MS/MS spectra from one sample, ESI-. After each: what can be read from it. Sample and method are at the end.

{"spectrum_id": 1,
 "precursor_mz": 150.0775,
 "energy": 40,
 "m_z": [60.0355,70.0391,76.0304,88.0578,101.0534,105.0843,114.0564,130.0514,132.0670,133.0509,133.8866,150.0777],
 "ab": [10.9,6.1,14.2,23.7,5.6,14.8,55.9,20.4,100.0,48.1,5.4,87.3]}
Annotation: C5H12NO4-; most likely C5H13NO4 as [M-H]-. No structure assigned. Elutes at 667 s.
Peak formulas, by exact mass: 150.0777 = C5H12NO4- (precursor) | 133.0509 = C5H9O4- (NH3 lost) | 132.0670 = C5H10NO3- (H2O lost) | 114.0564 = C5H8NO2- (2 H2O lost)

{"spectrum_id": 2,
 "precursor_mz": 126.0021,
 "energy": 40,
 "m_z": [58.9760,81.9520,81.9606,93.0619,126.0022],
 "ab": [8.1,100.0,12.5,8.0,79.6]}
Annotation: Likely inorganic or metal-containing ion. Elutes at 673 s.

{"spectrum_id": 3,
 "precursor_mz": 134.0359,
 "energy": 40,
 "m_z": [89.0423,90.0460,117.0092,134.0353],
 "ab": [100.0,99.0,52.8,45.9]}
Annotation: Best ion formula, uncertain: C5H9O2S-. The selected precursor is its M+1 isotope peak. Elutes at 694 s.

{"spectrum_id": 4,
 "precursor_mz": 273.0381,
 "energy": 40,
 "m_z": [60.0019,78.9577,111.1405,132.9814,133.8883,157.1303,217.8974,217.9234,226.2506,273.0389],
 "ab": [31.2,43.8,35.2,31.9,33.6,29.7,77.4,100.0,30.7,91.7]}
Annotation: Likely inorganic or metal-containing ion. Elutes at 713 s.

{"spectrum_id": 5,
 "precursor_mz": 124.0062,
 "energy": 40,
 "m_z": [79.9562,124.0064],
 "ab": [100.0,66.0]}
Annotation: Likely inorganic or metal-containing ion. Elutes at 672 s.

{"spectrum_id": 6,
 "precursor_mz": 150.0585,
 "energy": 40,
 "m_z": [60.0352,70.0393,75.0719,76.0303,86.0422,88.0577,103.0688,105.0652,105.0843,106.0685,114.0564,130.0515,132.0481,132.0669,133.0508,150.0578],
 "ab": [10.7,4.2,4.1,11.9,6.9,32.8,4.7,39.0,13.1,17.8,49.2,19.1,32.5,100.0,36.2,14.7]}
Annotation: Neutral losses: H2O to 132.0481. The spectrum may be mixed. Elutes at 678 s.

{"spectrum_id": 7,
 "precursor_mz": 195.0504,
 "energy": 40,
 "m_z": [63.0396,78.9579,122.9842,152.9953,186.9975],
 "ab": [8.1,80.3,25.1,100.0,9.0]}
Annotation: The ion is C6H11O7-. This scan alone may not settle the call. Much of the strong signal is not assigned to this ion. Elutes at 640 s.

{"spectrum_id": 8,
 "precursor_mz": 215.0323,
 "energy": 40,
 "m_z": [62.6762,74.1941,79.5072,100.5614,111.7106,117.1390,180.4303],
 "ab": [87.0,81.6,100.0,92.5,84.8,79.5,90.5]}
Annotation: Best ion formula, uncertain: C5H12O7P-. Another ion of the same compound would help confirm this. Much of the strong signal is not assigned to this ion. Elutes at 630 s.

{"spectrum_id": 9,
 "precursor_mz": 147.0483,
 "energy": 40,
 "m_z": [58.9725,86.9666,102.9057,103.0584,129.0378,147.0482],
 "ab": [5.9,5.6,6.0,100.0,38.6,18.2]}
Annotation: Neutral losses: H2O to 129.0378, CO2 to 103.0584. Elutes at 679 s.

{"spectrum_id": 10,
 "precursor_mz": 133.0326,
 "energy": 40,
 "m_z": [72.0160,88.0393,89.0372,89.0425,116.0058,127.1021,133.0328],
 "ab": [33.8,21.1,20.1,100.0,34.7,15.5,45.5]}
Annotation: Neutral losses: NH3 to 116.0058, CO2 to 89.0425. Elutes at 700 s.

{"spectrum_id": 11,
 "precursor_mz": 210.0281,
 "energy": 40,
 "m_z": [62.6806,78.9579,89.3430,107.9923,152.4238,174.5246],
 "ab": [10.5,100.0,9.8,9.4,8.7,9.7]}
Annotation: The ion is C4H9N3O5P-. This scan alone may not settle the call. Elutes at 716 s.

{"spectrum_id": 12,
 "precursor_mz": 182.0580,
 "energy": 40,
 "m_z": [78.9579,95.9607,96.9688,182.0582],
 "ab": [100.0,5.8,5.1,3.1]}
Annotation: Likely inorganic or metal-containing ion. Elutes at 684 s.

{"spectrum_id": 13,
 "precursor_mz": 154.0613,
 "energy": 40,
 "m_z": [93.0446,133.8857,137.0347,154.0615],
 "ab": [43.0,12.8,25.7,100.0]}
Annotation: The ion is C6H8N3O2-. This scan alone may not settle the call. Elutes at 650 s.

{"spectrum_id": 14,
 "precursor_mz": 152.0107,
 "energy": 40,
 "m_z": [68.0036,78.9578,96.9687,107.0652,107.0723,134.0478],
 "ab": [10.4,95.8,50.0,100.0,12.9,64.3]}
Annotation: No confident match or formula. The spectrum may be mixed. Elutes at 688 s.

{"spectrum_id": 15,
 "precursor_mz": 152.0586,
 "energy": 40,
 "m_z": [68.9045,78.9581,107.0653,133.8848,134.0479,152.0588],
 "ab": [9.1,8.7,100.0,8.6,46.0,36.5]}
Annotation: Neutral losses: H2O to 134.0479. Elutes at 679 s.

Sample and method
MS platform: Thermo Q Exactive Orbitrap
Run type: medium control
Material: DMEM with 10% fetal bovine serum
Sample: chromatography: HILIC; SeQuant ZIC-pHILIC 5um polymer, 150x2.1mm; group: VEH
Study: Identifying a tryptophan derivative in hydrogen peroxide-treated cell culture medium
